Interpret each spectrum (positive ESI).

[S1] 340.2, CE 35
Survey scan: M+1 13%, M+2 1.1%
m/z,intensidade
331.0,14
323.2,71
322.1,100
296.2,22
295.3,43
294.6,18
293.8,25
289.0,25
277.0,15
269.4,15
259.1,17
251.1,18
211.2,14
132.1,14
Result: Tentative composition C13H26NO9+. This spectrum alone may not be enough to confirm it. Observed at 753 s.

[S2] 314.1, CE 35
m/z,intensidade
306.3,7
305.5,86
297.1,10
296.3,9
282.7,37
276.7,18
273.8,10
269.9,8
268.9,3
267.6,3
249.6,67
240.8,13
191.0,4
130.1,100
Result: Reads as multiply charged ion. This ion alone may not settle the call. Estimated probability 0.90. Observed at 744 s.

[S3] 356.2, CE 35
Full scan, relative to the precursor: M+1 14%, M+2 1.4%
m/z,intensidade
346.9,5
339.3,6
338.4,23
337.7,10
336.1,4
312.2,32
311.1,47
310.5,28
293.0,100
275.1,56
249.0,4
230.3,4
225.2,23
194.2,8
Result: Tentative composition C13H26NO10+. This spectrum alone may not be enough to confirm it. Observed at 788 s.

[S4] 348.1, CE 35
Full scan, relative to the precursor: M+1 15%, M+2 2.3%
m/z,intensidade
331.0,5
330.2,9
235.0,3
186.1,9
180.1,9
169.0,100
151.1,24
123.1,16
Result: Tentative composition C15H18N5O5+. This spectrum alone may not be enough to confirm it. Observed at 840 s.

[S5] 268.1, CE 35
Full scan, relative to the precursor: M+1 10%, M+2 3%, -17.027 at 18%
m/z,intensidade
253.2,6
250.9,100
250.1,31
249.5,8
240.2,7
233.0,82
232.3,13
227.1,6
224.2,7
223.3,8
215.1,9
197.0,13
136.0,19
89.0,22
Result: Tentative composition C10H22NO7+. This spectrum alone may not be enough to confirm it. Observed at 822 s.

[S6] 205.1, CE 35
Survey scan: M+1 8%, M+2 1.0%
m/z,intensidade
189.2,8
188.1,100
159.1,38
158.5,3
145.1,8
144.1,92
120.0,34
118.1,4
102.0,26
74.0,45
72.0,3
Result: Tentative composition C7H13N2O5+. This spectrum alone may not be enough to confirm it. Observed at 682 s.

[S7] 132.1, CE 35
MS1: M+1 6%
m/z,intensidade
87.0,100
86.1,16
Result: Tentative composition C6H14NO2+. This spectrum alone may not be enough to confirm it. Observed at 755 s.

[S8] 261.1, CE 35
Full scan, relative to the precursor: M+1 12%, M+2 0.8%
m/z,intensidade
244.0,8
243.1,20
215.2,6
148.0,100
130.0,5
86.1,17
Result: Ion C11H21N2O5+, likely [M+H]+ of C11H20N2O5; structure open. This spectrum alone may not be enough to confirm it. Estimated probability 0.70. Observed at 823 s.
Candidates for C11H20N2O5 [M+H]+, with the chance of each: gamma-Glutamylleucine, CC(C)CC(NC(=O)CCC(N)C(=O)O)C(=O)O: 0.30; gamma-Glu-Ile, CCC(C)C(NC(=O)CCC(N)C(=O)O)C(=O)O: 0.10; not listed: 0.60

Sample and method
Listed for the study as a whole: Medicago truncatula, blank sample
Instrument: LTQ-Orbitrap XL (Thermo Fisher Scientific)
Sample: tissue: shoot; cultivar: Jemalong A17; organism: Medicago truncatula; treatment: Unlabeled
Project: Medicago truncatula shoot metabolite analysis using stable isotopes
